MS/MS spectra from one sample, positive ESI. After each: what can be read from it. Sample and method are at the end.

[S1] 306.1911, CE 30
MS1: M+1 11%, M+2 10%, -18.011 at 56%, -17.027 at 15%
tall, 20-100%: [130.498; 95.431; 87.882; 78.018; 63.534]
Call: Ion formula probably C14H28NO6+. Another ion of the same compound would help confirm this. Some main peaks are unassigned, so the spectrum may be mixed. Retention 18.0 min.

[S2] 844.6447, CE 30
tall, 20-100%: [184.073 [C5H15NO4P+]]
Call: Ion formula probably C47H91NO9P+. Another ion of the same compound would help confirm this. The spectrum may be mixed. Retention 17.9 min.

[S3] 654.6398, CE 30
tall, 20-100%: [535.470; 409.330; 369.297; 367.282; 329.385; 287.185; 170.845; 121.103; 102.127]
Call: Ion formula probably C41H84NO4+. A better scan would help confirm this. Some main peaks are unassigned, so the spectrum may be mixed. The spectrum may be mixed. Retention 17.9 min.

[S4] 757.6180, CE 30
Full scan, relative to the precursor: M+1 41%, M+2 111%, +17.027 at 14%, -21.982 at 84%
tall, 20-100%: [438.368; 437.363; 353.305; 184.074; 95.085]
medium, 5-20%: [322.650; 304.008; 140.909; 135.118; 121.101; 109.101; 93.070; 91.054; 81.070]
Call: Ion formula probably C47H82NO6+. Retention 18.0 min.

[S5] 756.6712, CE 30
tall, 20-100%: [437.362; 267.210 [C20H27+]; 201.164 [C15H21+]; 119.085 [C9H11+]; 99.080 [C6H11O+]; 95.085 [C7H11+]; 81.070 [C6H9+]]
medium, 5-20%: [638.109; 443.318; 285.219; 159.117 [C12H15+]; 121.102 [C9H13+]; 109.102 [C8H13+]; 85.065 [C5H9O+]]
Call: Ion formula probably C45H90NO7+. A better scan would help confirm this. The spectrum may be mixed. Retention 17.9 min.

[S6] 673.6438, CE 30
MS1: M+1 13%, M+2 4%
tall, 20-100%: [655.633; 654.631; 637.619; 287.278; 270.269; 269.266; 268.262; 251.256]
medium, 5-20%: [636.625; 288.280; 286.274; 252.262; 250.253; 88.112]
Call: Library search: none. No formula scored well. Precursor loses H2O to 655.633. By mass alone: 88.112 C5H14N+. Retention 17.9 min.

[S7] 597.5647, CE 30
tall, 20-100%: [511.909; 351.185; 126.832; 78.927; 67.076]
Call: Ion formula probably C37H74NO4+. What was isolated is the M+1 isotope of that ion. Retention 17.9 min.

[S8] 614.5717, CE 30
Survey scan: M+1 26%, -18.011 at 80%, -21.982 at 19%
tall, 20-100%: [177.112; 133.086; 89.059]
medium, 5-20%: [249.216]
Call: Ion formula probably C37H76NO5+. Retention 17.9 min.

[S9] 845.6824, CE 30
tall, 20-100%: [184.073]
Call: [M+H]+ of PC 40:1, C48H94NO8P. What was isolated is the M+1 isotope of that ion. The spectrum may be mixed. Retention 17.9 min.

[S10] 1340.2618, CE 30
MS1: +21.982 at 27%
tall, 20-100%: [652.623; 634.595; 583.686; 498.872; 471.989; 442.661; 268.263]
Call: Ion formula C82H167N2O10+; adduct and structure open. Another ion of the same compound would help confirm this. Some main peaks are unassigned, so the spectrum may be mixed. Retention 17.9 min.

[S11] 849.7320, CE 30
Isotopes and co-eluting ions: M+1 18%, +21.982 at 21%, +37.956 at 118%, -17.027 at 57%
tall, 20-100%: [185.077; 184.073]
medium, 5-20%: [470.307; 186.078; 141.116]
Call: Ion formula probably C48H100N2O7P+. What was isolated is the M+2 isotope of that ion. Retention 17.9 min.

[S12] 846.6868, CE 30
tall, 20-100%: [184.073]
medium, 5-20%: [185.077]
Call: Tentatively the lipid PC 40:1 (C48H94NO8P, [M+H]+). What was isolated is the M+2 isotope of that ion. The spectrum may be mixed. Retention 18.0 min.

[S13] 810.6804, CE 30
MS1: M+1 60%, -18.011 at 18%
tall, 20-100%: [250.253 [C17H32N+]]
medium, 5-20%: [632.633 [C42H82NO2+]; 630.618 [C42H80NO2+]; 268.264 [C17H34NO+]; 238.253 [C16H32N+]]
short, 0-5%: [648.628 [C42H82NO3+]; 618.618 [C41H80NO2+]; 398.400; 251.258; 164.008]
Call: Tentatively the lipid HexCer 42:2;O2 (C48H91NO8, [M+H]+). Retention 17.9 min.

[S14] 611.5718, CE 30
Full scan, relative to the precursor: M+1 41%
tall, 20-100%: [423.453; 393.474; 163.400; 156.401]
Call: Ion formula probably C37H75N2O4+. Another ion of the same compound would help confirm this. Retention 17.9 min.

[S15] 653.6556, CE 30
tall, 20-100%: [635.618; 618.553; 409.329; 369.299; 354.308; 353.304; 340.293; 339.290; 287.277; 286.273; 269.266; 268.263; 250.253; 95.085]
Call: Tentatively the lipid Cer 41:1;O2 (C41H81NO3, [M+NH4]+). The spectrum may be mixed. Retention 17.9 min.

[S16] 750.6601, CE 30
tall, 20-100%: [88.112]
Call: Ion formula probably C46H88NO6+. The spectrum may be mixed. Retention 18.0 min.

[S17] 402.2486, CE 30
tall, 20-100%: [351.797; 102.128 [C6H16N+]; 88.112 [C5H14N+]; 66.047; 59.031]
Call: Ion formula probably C20H36NO7+. Another ion of the same compound would help confirm this. The spectrum may be mixed. Retention 17.9 min.

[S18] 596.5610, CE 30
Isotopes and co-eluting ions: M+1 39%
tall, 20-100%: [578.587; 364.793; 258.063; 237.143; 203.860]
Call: Ion formula C37H74NO4+; adduct and structure open. A better scan would help confirm this. Some main peaks are unassigned, so the spectrum may be mixed. Retention 17.9 min.

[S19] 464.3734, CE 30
tall, 20-100%: [88.112 [C5H14N+]; 74.096 [C4H12N+]; 59.060]
medium, 5-20%: [171.139; 102.128 [C6H16N+]; 97.064 [C6H9O+]]
Call: Ion formula C28H50NO4+; adduct and structure open. A better scan would help confirm this. The spectrum may be mixed. Retention 18.0 min.

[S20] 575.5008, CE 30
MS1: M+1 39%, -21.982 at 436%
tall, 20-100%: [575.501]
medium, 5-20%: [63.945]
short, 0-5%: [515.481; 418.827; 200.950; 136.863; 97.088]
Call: Ion formula C35H68NaO4+; adduct and structure open. Another ion of the same compound would help confirm this. Retention 17.9 min.

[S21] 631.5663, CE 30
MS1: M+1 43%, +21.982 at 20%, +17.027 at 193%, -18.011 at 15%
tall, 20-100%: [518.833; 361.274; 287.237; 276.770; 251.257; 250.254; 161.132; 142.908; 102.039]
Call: Ion formula probably C41H75O4+. Another ion of the same compound would help confirm this. Retention 17.9 min.

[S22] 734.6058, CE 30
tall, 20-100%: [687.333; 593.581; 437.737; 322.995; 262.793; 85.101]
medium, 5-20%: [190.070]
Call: Ion formula probably C41H85NO7P+. The spectrum may be mixed. Retention 18.0 min.

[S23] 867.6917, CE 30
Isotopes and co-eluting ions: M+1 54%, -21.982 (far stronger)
tall, 20-100%: [867.689 [C48H97N2NaO7P+ (precursor)]; 808.618 [C45H88NNaO7P+]; 684.626]
medium, 5-20%: [809.628; 685.627; 146.982 [C2H5NaO4P+]]
Call: Probably SM 43:1;O3, C48H97N2O7P, as [M+Na]+. Retention 18.0 min.

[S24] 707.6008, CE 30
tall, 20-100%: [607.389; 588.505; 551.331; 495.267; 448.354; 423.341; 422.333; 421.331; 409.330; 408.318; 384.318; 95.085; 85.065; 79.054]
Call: Ion formula probably C43H80NO6+. What was isolated is the M+1 isotope of that ion. Retention 17.9 min.

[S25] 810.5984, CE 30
tall, 20-100%: [630.618 [C42H80NO2+]; 250.253 [C17H32N+]]
medium, 5-20%: [648.626; 632.634 [C42H82NO2+]; 268.263 [C17H34NO+]; 238.253 [C16H32N+]]
short, 0-5%: [669.578; 618.618 [C41H80NO2+]; 398.401; 164.008 [C2H8NNaO4P+]]
Call: Tentatively the lipid PE 39:1 (C44H86NO8P, [M+Na]+). Another ion of the same compound would help confirm this. The spectrum may be mixed. Retention 17.9 min.

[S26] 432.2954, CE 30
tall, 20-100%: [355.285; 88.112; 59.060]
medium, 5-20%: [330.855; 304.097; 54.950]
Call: Ion formula probably C22H42NO7+. A better scan would help confirm this. The spectrum may be mixed. Retention 17.9 min.

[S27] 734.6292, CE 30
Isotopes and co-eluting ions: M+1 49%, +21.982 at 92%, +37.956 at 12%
tall, 20-100%: [593.585 [C39H77O3+]; 85.101 [C6H13+]]
medium, 5-20%: [669.857; 593.476 [C36H65O6+]; 593.319; 474.736; 401.373; 348.086; 145.998; 137.884]
Call: Ion formula probably C45H84NO6+. Retention 17.9 min.

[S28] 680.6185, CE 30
tall, 20-100%: [561.487; 423.347 [C26H47O4+]; 409.331 [C25H45O4+]; 395.315 [C24H43O4+]; 85.065 [C5H9O+]]
medium, 5-20%: [381.297; 237.221 [C16H29O+]; 135.116 [C10H15+]; 121.101 [C9H13+]; 109.101 [C8H13+]; 97.101 [C7H13+]; 95.085 [C7H11+]; 83.085 [C6H11+]; 81.070 [C6H9+]]
Call: Ion formula probably C42H82NO5+. The spectrum may be mixed. Retention 17.9 min.

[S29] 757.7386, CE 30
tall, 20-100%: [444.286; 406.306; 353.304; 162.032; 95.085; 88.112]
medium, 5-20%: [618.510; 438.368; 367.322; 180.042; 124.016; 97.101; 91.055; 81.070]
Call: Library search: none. Candidate ion formulas, none certain: C46H97N2O5+ 0.79. Under C46H97N2O5+: fragment formulas: 353.304 C22H41O3+, 97.101 C7H13+, 95.085 C7H11+, 91.055 C7H7+, 88.112 C5H14N+, 81.070 C6H9+. The spectrum may be mixed. Retention 17.9 min.

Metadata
Source: Caenorhabditis elegans
Mass spectrometer: Thermo Orbitrap ID-X Tribrid
Study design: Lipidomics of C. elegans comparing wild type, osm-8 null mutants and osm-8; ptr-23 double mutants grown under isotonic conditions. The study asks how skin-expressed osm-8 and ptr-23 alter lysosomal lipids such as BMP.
Run details: method: positive mode lipidomics, C18; medium: NGM plates with OP50, 51 mM NaCl; genotype: wild type; time: day 1 adult; material: whole worms (day 1 adults)
Dataset: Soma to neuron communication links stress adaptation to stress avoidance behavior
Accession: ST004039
